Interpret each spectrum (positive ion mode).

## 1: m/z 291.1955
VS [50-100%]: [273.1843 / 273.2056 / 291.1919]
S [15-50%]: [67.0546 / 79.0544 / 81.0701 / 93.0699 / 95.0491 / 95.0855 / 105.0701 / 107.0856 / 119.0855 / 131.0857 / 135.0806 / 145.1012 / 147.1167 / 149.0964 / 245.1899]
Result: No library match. No formula scored well. Neutral losses: H2O to 273.1843, CH2O2 to 245.1899. Fragments with one fitting formula: 149.0964 C10H13O+, 147.1167 C11H15+, 145.1012 C11H13+, 135.0806 C9H11O+, 131.0857 C10H11+, 119.0855 C9H11+, 107.0856 C8H11+, 105.0701 C8H9+, 95.0855 C7H11+, 95.0491 C6H7O+, 93.0699 C7H9+, 81.0701 C6H9+, 79.0544 C6H7+, 67.0546 C5H7+. RT = 4.1 min

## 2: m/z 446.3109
VS [50-100%]: [160.0968 [C7H14NO3+]]
S [15-50%]: [142.0863 [C7H12NO2+] / 260.1856 [C13H26NO4+] / 446.3155 [C23H44NO7+ (precursor)]]
M [4-15%]: [60.0449 [C2H6NO+] / 101.0597 [C5H9O2+]]
W [0-4%]: [130.0863 / 332.2065]
Result: Best ion formula, uncertain: C23H44NO7+. RT = 4.0 min.
Structure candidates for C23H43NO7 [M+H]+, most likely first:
- 0.19 CCC1CCC(C)C(OC2C(C)CC(C)C(OC3OCC(C)(O)C(NC)C3O)C2O)O1
- 0.81 something else

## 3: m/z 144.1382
VS [50-100%]: [67.0546 [C5H7+] / 84.9598 / 144.1382 [C8H18NO+ (precursor)]]
S [15-50%]: [55.0547 [C4H7+] / 81.0700 [C6H9+] / 83.0857 [C6H11+] / 98.0967 [C6H12N+] / 102.9701 / 109.1013 [C8H13+] / 117.0699 / 120.9807]
M [4-15%]: [69.0703 [C5H9+] / 71.0495 [C4H7O+] / 82.0653 [C5H8N+] / 103.0538 / 126.0911 / 126.1276 [C8H16N+] / 134.0120]
Result: Composition C8H18NO+; not identified further. RT = 4.2 min.
Structure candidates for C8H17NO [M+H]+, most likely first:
- 0.13 8-aminooctanal, NCCCCCCCC=O
- 0.05 3-aminooct-4-en-1-ol, CCCC=CC(N)CCO
- 0.82 something else

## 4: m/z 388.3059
VS [50-100%]: [102.0914 [C5H12NO+]]
S [15-50%]: [202.1804 [C11H24NO2+] / 274.2013 [C14H28NO4+] / 388.3055 [C21H42NO5+ (precursor)]]
M [4-15%]: [60.0449 [C2H6NO+] / 72.0812 [C4H10N+] / 130.1228 [C7H16NO+] / 173.1172 [C9H17O3+] / 335.2374]
W [0-4%]: [102.0550 / 109.1014 / 155.1064]
Result: A weak lead: CAR 14:0;O, C21H41NO5, [M+H]+. This scan alone may not settle the call. RT = 4.2 min

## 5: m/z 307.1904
VS [50-100%]: [289.1790 [C18H25O3+] / 307.1902 [C18H27O4+ (precursor)]]
S [15-50%]: [81.0701 [C6H9+] / 95.0854 [C7H11+] / 135.0806 [C9H11O+] / 191.1064 [C12H15O2+] / 195.1014 [C11H15O3+] / 261.1844 [C17H25O2+] / 271.1688 [C18H23O2+] / 289.2253 / 290.2110]
M [4-15%]: [83.0855 [C6H11+] / 93.0696 [C7H9+] / 105.0700 [C8H9+] / 107.0857 [C8H11+] / 159.0807 [C11H11O+] / 163.0754 [C10H11O2+] / 177.0912 [C11H13O2+]]
Result: A weak lead: FA 18:5;O2, C18H26O4, [M+H]+. RT = 4.2 min

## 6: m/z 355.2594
VS [50-100%]: [355.2602 [C19H35N2O4+ (precursor)]]
S [15-50%]: [139.1119 [C9H15O+] / 211.1329 [C12H19O3+] / 293.2112 [C18H29O3+] / 295.2464 / 337.2479 [C19H33N2O3+]]
M [4-15%]: [67.0546 [C5H7+] / 81.0698 [C6H9+] / 83.0857 [C6H11+] / 95.0492 [C6H7O+] / 125.0962 [C8H13O+] / 155.1071 [C9H15O2+] / 165.1277 [C11H17O+] / 173.1172 [C9H17O3+] / 183.1497 [C10H19N2O+] / 193.1221 [C12H17O2+] / 311.2210 [C18H31O4+] / 319.2375 [C19H31N2O2+]]
Result: Best ion formula, uncertain: C19H35N2O4+. This ion alone may not settle the call. RT = 4.2 min

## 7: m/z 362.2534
VS [50-100%]: [55.0548 [C4H7+] / 83.0857 [C6H11+]]
S [15-50%]: [67.0546 [C5H7+] / 74.0603 [C3H8NO+] / 97.1013 [C7H13+] / 109.1013 [C8H13+] / 172.1331 [C9H18NO2+] / 196.1333 [C11H18NO2+] / 298.2744]
M [4-15%]: [58.0292 [C2H4NO+] / 99.0806 [C6H11O+] / 125.0964 [C8H13O+] / 158.1176 [C8H16NO2+] / 173.1171 [C9H17O3+] / 187.1328 [C10H19O3+] / 189.1122 [C9H17O4+] / 208.1334 / 244.1533]
Result: Best ion formula, uncertain: C18H36NO6+. This scan alone may not settle the call. RT = 4.1 min

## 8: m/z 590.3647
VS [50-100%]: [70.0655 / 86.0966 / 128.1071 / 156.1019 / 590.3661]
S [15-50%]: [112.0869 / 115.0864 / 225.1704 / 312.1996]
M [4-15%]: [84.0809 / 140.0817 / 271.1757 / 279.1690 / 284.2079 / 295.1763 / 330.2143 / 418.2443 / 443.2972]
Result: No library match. No formula scored well. Fragments with one fitting formula: 156.1019 C8H14NO2+, 140.0817 C6H10N3O+, 128.1071 C7H14NO+, 115.0864 C5H11N2O+, 112.0869 C5H10N3+, 86.0966 C5H12N+, 84.0809 C5H10N+, 70.0655 C4H8N+. Often a marker: 86.0966 (leucine or isoleucine immonium), 70.0655 (proline immonium); isomers are possible. RT = 4.2 min

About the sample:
Source given for the study: environmental samples
Acquired on: Q Exactive
Study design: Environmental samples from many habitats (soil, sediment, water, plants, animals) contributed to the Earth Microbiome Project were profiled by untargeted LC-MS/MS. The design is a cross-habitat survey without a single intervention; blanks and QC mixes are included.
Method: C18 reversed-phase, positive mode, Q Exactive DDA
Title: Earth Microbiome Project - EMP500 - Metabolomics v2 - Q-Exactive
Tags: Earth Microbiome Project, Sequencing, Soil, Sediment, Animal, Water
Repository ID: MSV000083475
